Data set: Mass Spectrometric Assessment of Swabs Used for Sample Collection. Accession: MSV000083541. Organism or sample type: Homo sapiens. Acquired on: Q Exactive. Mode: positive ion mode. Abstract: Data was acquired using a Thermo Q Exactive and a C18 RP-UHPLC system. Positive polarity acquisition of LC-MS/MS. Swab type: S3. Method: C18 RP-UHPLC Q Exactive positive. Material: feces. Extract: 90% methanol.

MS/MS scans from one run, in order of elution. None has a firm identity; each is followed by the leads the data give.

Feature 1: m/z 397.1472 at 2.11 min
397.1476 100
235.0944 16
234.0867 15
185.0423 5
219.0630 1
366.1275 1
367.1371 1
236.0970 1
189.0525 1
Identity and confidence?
Tentatively Dihydrosyringin, COc1cc(CCCO)cc(OC)c1OC1OC(CO)C(O)C(O)C1O or a related isomer (C17H26O9, [M+Na]+). Likely class: Organooxygen compounds.
Candidates for C17H26O9 [M+Na]+, with the chance of each: Dihydrosyringin, COc1cc(CCCO)cc(OC)c1OC1OC(CO)C(O)C(O)C1O (0.54); other (0.46)
Fragment ions: 185.0423 C6H10NaO5+; 219.0630 C10H12NaO4+; 234.0867 C11H15NaO4+•; 235.0944 C11H16NaO4+; 367.1371 C16H24NaO8+ loss of CH2O; 397.1476 C17H26NaO9+ (precursor)

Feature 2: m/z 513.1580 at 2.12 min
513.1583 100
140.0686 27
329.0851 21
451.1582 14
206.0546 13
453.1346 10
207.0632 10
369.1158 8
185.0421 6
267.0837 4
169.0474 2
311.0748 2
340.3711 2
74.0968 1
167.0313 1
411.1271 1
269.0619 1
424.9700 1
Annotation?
Likely formula C21H30O13 ([M+Na]+, ion C21H30NaO13+).
Candidates for C21H30O13 [M+Na]+, with the chance of each: COc1cc(CO)cc(OC)c1OC1OC(COC(=O)CC(C)(O)CC(=O)O)C(O)C(O)C1O (in silico) (0.15); COc1cc(OC2OC(COC(=O)CC(C)(O)CC(=O)O)C(O)C(O)C2O)cc(OC)c1OC (in silico) (0.06); other (0.79)
Fragment ions: 167.0313 C6H8NaO4+; 169.0474 C6H10NaO4+; 185.0421 C6H10NaO5+; 206.0546 C9H11NaO4+•; 207.0632 C9H12NaO4+; 267.0837 C11H16NaO6+; 311.0748 C12H16NaO8+; 329.0851 C12H18NaO9+; 369.1158 C15H22NaO9+; 411.1271 C17H24NaO10+; 451.1582 C20H28NaO10+ loss of CH2O3; 513.1583 C21H30NaO13+ (precursor)

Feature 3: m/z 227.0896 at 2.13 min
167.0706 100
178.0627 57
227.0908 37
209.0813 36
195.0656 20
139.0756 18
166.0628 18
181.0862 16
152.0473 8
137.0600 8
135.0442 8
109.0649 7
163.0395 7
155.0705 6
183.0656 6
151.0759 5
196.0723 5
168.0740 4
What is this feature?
Low-mass fragments fit 155.0705 C8H11O3+, 109.0649 C7H9O+.

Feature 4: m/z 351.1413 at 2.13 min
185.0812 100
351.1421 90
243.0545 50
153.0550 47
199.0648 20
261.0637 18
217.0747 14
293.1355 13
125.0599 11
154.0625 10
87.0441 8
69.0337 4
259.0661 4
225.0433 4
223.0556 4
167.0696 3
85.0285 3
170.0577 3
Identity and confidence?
Tentatively CC(O)CCc1ccc(OC2OC(CO)C(O)C(O)C2O)cc1 or a related isomer (C16H24O7, [M+Na]+). This ion alone may not settle the call.
Fragment ions: 69.0337 C4H5O+; 87.0441 C4H7O2+; 125.0599 C7H9O2+; 153.0550 C8H9O3+; 154.0625 C8H10O3+•; 185.0812 C9H13O4+; 293.1355 C14H22NaO5+ loss of C2H2O2; 351.1421 C16H24NaO7+ (precursor)

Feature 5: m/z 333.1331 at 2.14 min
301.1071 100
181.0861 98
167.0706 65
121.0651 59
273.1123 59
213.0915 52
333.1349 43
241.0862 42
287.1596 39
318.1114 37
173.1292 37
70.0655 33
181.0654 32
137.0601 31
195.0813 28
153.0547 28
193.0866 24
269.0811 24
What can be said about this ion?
Possibly a dimer of the ion at 167.0706. Mass differences fit CH4O to 301.1071, C2H4O2 to 273.1123. Low-mass fragments fit 173.1292 C8H17N2O2+, 153.0547 C8H9O3+, 137.0601 C8H9O2+, 121.0651 C8H9O+, 70.0655 C4H8N+.

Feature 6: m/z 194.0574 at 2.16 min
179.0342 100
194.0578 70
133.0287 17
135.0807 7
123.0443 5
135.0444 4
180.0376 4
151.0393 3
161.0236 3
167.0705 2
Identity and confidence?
Likely calcium adduct ion: CaC4H14N2O4+.

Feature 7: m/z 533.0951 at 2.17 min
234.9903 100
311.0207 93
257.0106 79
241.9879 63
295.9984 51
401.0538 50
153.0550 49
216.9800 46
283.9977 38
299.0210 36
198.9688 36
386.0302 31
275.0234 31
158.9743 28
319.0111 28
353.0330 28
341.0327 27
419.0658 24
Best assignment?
Mass differences fit C5H8O4 to 401.0538, C6H12O6 to 353.0330. Low-mass fragments fit 153.0550 C8H9O3+.

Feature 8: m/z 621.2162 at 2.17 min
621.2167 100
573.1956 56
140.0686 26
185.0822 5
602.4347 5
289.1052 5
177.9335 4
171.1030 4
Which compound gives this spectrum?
Composition C28H38NaO14+; not identified further. A better scan would help confirm this.
Fragment ions: 289.1052 C14H18NaO5+; 573.1956 C27H34NaO12+ loss of CH4O2; 621.2167 C28H38NaO14+ (precursor)

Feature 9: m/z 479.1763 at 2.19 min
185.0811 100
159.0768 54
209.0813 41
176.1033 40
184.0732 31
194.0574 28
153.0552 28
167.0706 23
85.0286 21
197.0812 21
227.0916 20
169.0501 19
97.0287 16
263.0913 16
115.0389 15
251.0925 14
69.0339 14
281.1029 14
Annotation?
Low-mass fragments fit 169.0501 C8H9O4+, 159.0768 C6H11N2O3+, 153.0552 C8H9O3+, 115.0389 C5H7O3+, 97.0287 C5H5O2+, 85.0286 C4H5O2+, 69.0339 C4H5O+.

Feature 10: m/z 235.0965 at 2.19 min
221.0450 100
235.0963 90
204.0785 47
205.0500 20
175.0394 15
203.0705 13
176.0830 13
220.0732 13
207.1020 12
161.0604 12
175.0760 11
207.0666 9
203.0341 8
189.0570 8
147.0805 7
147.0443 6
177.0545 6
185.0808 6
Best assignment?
Composition C13H15O4+; not identified further.
Candidates for C13H16O5 [M+H-H2O]+, with the chance of each: Methyl 3,4,5-trimethoxycinnamate, COC(=O)C=Cc1cc(OC)c(OC)c(OC)c1 (0.15); other (0.85)
Fragment ions: 147.0443 C9H7O2+ loss of C4H8O2; 147.0805 C10H11O+ loss of C3H4O3; 161.0604 C10H9O2+ loss of C3H6O2; 175.0394 C10H7O3+ loss of C3H8O; 175.0760 C11H11O2+ loss of C2H4O2; 176.0830 C11H12O2+•; 177.0545 C10H9O3+ loss of C3H6O; 185.0808 C9H13O4+ loss of C4H2; 203.0705 C12H11O3+ loss of CH4O; 204.0785 C12H12O3+•; 205.0500 C11H9O4+ loss of C2H6; 207.1020 C12H15O3+ loss of CO; 220.0732 C12H12O4+•; 235.0963 C13H15O4+ (precursor)

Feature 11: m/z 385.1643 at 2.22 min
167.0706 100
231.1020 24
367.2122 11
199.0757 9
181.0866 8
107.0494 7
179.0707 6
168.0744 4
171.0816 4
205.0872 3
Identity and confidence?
Likely formula C22H24O6 ([M+H]+, ion C22H25O6+).
Fragment ions: 107.0494 C7H7O+; 167.0706 C9H11O3+; 171.0816 C12H11O+; 179.0707 C10H11O3+; 181.0866 C10H13O3+; 199.0757 C13H11O2+; 231.1020 C14H15O3+

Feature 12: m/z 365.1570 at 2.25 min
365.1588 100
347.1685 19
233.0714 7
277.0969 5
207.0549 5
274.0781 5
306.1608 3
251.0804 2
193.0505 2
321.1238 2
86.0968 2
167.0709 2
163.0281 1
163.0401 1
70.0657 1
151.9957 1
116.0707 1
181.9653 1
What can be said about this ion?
Composition C14H30KO8+; not identified further. This ion alone may not settle the call.

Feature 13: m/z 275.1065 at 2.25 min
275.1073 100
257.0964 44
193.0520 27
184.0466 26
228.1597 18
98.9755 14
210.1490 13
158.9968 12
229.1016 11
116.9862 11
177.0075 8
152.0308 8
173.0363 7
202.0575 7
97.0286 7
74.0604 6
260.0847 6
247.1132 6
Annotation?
Ion formula probably C19H15O2+.

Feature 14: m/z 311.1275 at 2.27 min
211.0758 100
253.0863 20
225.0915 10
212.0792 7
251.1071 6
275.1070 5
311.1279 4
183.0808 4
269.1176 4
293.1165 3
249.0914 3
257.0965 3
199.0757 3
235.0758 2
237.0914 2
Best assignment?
Composition C19H19O4+; not identified further. A better scan would help confirm this.
Fragment ions: 183.0808 C13H11O+; 211.0758 C14H11O2+; 225.0915 C15H13O2+ loss of C4H6O2; 251.1071 C17H15O2+ loss of C2H4O2; 253.0863 C16H13O3+ loss of C3H6O; 275.1070 C19H15O2+ loss of 2 H2O; 311.1279 C19H19O4+ (precursor)

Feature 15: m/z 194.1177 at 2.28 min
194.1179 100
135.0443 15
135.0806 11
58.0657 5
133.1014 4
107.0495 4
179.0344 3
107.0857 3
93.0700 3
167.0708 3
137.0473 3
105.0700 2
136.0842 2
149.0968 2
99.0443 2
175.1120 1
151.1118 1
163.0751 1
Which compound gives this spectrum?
Likely formula C11H15NO2 ([M+H]+, ion C11H16NO2+).
Candidates for C11H15NO2 [M+H]+, with the chance of each: 3,4-Methylenedioxy-N-methylamphetamine (MDMA), CNC(C)Cc1ccc2c(c1)OCO2 (0.14); other (0.86)
Fragment ions: 58.0657 C3H8N+; 93.0700 C7H9+; 99.0443 C5H7O2+ loss of C6H9N; 105.0700 C8H9+ loss of C3H7NO2; 107.0495 C7H7O+ loss of C4H9NO; 107.0857 C8H11+ loss of C3H5NO2; 135.0443 C8H7O2+ loss of C3H9N; 135.0806 C9H11O+ loss of C2H5NO; 149.0968 C10H13O+ loss of CH3NO; 151.1118 C10H15O+ loss of HNCO; 163.0751 C10H11O2+ loss of CH5N; 194.1179 C11H16NO2+ (precursor)

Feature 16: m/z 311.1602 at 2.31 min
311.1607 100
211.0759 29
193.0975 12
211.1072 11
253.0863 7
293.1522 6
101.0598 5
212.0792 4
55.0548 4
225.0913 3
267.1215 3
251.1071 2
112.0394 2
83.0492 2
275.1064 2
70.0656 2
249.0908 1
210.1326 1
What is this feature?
Low-mass fragments fit 112.0394 C5H6NO2+, 101.0598 C5H9O2+, 83.0492 C5H7O+, 70.0656 C4H8N+, 55.0548 C4H7+.

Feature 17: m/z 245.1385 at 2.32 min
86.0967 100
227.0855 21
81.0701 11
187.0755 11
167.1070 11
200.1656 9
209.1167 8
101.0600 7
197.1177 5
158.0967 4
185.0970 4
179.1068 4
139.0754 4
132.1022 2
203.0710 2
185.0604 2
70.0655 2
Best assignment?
Low-mass fragments fit 167.1070 C10H15O2+, 101.0600 C5H9O2+, 86.0967 C5H12N+, 81.0701 C6H9+.

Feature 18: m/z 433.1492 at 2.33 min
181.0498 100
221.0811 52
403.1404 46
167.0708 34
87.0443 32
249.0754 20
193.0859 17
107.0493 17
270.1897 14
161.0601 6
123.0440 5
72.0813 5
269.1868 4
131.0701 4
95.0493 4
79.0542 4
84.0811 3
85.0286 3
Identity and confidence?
Likely formula C22H24O9 ([M+H]+, ion C22H25O9+).
Candidates for C22H24O9 [M+H]+, with the chance of each: C=C(C(=O)c1cc(OC)c(O)c(OC)c1)C(CO)C(=O)c1cc(OC)c(O)c(OC)c1 (0.18); COc1cc(C2OC(=O)C3C(c4cc(OC)c(O)c(OC)c4)OCC23)cc(OC)c1O (in silico) (0.09); other (0.73)
Fragment ions: 87.0443 C4H7O2+; 107.0493 C7H7O+; 123.0440 C7H7O2+; 161.0601 C10H9O2+; 167.0708 C9H11O3+; 181.0498 C9H9O4+; 193.0859 C11H13O3+; 221.0811 C12H13O4+; 249.0754 C13H13O5+; 403.1404 C21H23O8+ loss of CH2O

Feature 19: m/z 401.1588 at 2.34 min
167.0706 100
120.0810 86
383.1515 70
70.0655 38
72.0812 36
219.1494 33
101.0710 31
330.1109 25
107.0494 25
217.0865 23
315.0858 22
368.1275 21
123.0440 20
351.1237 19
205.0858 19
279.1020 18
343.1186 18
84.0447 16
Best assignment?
Low-mass fragments fit 123.0440 C7H7O2+, 120.0810 C8H10N+, 107.0494 C7H7O+, 101.0710 C4H9N2O+, 84.0447 C4H6NO+, 72.0812 C4H10N+, 70.0655 C4H8N+.

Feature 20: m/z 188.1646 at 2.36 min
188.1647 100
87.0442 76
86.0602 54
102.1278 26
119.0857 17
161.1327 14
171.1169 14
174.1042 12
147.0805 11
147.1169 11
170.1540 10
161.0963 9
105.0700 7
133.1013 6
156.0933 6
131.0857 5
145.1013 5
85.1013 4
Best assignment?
Likely formula C10H21NO2 ([M+H]+, ion C10H22NO2+). A better scan would help confirm this.
Fragment ions: 85.1013 C6H13+; 86.0602 C4H8NO+; 87.0442 C4H7O2+; 102.1278 C6H16N+ loss of C4H6O2; 170.1540 C10H20NO+ loss of H2O; 188.1647 C10H22NO2+ (precursor)

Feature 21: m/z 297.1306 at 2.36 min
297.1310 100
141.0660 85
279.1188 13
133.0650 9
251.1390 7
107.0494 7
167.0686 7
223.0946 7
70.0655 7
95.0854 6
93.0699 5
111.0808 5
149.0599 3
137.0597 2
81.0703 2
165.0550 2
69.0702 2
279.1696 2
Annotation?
Ion formula probably C13H22NaO6+. A better scan would help confirm this.

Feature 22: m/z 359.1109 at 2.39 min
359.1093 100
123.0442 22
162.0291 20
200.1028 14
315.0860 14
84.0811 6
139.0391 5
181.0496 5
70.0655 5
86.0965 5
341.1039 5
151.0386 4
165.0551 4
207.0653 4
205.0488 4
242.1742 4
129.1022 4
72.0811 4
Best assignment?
Low-mass fragments fit 139.0391 C7H7O3+, 129.1022 C6H13N2O+, 123.0442 C7H7O2+, 86.0965 C5H12N+, 84.0811 C5H10N+, 72.0811 C4H10N+, 70.0655 C4H8N+.

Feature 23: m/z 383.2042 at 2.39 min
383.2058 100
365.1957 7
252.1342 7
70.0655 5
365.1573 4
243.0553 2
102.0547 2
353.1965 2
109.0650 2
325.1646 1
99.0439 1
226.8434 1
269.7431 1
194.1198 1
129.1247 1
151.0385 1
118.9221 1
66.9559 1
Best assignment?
Low-mass fragments fit 109.0650 C7H9O+, 102.0547 C4H8NO2+, 99.0439 C5H7O2+, 70.0655 C4H8N+.

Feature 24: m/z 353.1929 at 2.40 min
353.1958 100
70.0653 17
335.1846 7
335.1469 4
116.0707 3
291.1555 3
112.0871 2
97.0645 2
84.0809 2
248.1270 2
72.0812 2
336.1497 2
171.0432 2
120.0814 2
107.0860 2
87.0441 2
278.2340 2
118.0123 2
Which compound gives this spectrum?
Low-mass fragments fit 120.0814 C8H10N+, 116.0707 C5H10NO2+, 112.0871 C5H10N3+, 107.0860 C8H11+, 97.0645 C6H9O+, 87.0441 C4H7O2+, 84.0809 C5H10N+, 72.0812 C4H10N+, 70.0653 C4H8N+.

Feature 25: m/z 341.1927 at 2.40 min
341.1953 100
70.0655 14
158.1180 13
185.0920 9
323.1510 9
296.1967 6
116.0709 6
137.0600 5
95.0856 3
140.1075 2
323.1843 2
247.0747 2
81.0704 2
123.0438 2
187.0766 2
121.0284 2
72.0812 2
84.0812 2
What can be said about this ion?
Low-mass fragments fit 158.1180 C8H16NO2+, 140.1075 C8H14NO+, 116.0709 C5H10NO2+, 95.0856 C7H11+, 84.0812 C5H10N+, 81.0704 C6H9+, 72.0812 C4H10N+, 70.0655 C4H8N+.
